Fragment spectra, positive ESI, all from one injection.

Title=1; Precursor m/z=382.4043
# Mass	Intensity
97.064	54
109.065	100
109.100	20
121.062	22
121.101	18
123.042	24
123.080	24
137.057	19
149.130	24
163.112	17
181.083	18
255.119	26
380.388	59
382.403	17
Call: Best ion formula, uncertain: C25H52NO+. RT = 10.3 min

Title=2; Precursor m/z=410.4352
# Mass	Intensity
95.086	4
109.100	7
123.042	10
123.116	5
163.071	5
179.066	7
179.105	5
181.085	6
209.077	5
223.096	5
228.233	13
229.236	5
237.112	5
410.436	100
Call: By mass alone: 123.116 C9H15+, 109.100 C8H13+. RT = 10.5 min

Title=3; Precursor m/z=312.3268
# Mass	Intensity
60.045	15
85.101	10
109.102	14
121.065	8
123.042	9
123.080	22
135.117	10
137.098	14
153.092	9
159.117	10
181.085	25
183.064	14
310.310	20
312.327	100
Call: Best ion formula, uncertain: C20H42NO+. This scan alone may not settle the call. RT = 10.6 min

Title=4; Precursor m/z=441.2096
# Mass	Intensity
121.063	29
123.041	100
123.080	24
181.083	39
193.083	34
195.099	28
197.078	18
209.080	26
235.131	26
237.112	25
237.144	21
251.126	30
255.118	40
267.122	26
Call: By mass alone: 123.080 C8H11O+. RT = 10.8 min

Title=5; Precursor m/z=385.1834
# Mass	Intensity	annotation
121.062	43	C6H10NaO+
123.041	65	C5H8NaO2+
137.057	35	C6H10NaO2+
138.064	17
179.070	14	C10H11O3+
181.083	20	C8H14NaO3+
183.061	58
195.098	20	C9H16NaO3+ (loss of C8H14O5)
197.077	20	C8H14NaO4+ (loss of C9H16O4)
223.092	16
237.109	27	C11H18NaO4+ (loss of C6H12O4)
255.120	100	C11H20NaO5+ (loss of C6H10O3)
295.150	17	C14H24NaO5+ (loss of C3H6O3)
383.196	13
Call: Best ion formula, uncertain: C17H30NaO8+. Estimated probability 0.60. RT = 11.0 min

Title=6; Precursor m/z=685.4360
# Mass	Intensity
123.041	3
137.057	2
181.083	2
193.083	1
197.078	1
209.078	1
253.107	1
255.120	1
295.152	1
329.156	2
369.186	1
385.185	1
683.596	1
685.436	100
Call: The ion is C42H63NaO4P+. This ion alone may not settle the call. RT = 11.2 min

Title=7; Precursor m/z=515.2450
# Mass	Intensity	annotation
123.041	100
137.057	34
181.085	66	C10H13O3+
183.063	23	C7H9N3O3+•
193.084	26	C9H11N3O2+•
195.099	35	C7H11N6O+
197.077	37	C6H9N6O2+
209.077	23
211.094	20	C7H11N6O2+
237.111	56	C13H17O4+
255.120	38	C9H15N6O3+
267.125	22
311.148	25	C16H23O6+
325.162	23
Call: Best ion formula, uncertain: C21H35N6O9+. This spectrum alone may not be enough to confirm it. Estimated probability 0.73. RT = 11.5 min

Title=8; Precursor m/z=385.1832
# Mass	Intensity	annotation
74.097	24
121.062	36	C6H10NaO+
123.041	76	C5H8NaO2+
137.058	32	C6H10NaO2+
179.106	19	C11H15O2+
181.084	48
183.063	54	C7H12NaO4+
195.100	14
197.078	18	C8H14NaO4+ (loss of C9H16O4)
223.093	21	C10H16NaO4+ (loss of C7H14O4)
237.110	17	C11H18NaO4+ (loss of C6H12O4)
253.103	17
255.120	100	C11H20NaO5+ (loss of C6H10O3)
295.158	19
Call: Best ion formula, uncertain: C17H30NaO8+. Estimated probability 0.60. RT = 11.6 min

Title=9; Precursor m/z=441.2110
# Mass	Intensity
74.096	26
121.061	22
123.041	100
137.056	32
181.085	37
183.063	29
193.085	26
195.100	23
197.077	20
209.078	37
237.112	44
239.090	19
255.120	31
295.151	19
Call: Neutral losses: C6H10O4 to 295.151. By mass alone: 74.096 C4H12N+. RT = 11.9 min

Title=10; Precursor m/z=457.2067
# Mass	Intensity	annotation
123.042	100	C5H8NaO2+
137.057	56	C6H10NaO2+
165.053	34	C7H10NaO3+
179.070	23	C10H11O3+
181.084	44	C8H14NaO3+
183.064	28	C9H11O4+
193.084	30	C9H14NaO3+
197.080	45	C10H13O4+
209.079	44	C9H14NaO4+
223.092	22
237.111	23	C13H17O4+
255.120	68	C11H20NaO5+
269.137	56	C14H21O5+ (loss of C6H13NaO5)
455.227	30
Call: Best ion formula, uncertain: C20H34NaO10+. This scan alone may not settle the call. Estimated probability 0.71. RT = 12.0 min

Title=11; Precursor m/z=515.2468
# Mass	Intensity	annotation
123.041	100
137.057	48
181.084	61	C8H11N3O2+•
183.063	36
193.082	24
195.098	36
197.080	41	C10H13O4+
223.094	28	C8H11N6O2+
237.109	52	C9H13N6O2+
251.127	25	C14H19O4+
253.103	24
255.119	39
267.122	33	C14H19O5+
513.266	24
Call: Best ion formula, uncertain: C21H35N6O9+. This spectrum alone may not be enough to confirm it. Estimated probability 0.79. RT = 12.1 min

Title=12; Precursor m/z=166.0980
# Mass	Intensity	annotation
82.064	4	C5H8N+ (loss of C3H4N2O)
83.059	12
107.059	12
121.087	4
122.095	6
123.090	4
124.087	100	C6H10N3+ (loss of C2H2O)
125.082	11
148.089	9
166.097	4	C8H12N3O+ (precursor)
Call: C8H12N3O+; most likely C8H11N3O as [M+H]+. No structure assigned. This scan alone may not settle the call. Estimated probability 0.79. RT = 12.1 min

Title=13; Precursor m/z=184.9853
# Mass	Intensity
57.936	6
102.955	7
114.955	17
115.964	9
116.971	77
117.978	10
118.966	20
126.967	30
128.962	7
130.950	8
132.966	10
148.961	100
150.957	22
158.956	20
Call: Likely inorganic or metal-containing ion. Estimated probability 0.80. RT = 12.2 min

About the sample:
Species: Homo sapiens
MS platform: maXis
Preparation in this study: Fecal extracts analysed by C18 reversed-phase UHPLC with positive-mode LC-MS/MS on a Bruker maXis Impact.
This injection: material: feces; treatment: ketone supplementation with ketogenic diet; time: post supplementation; method: C18 RP-UHPLC, positive mode, Bruker maXis Impact
Study: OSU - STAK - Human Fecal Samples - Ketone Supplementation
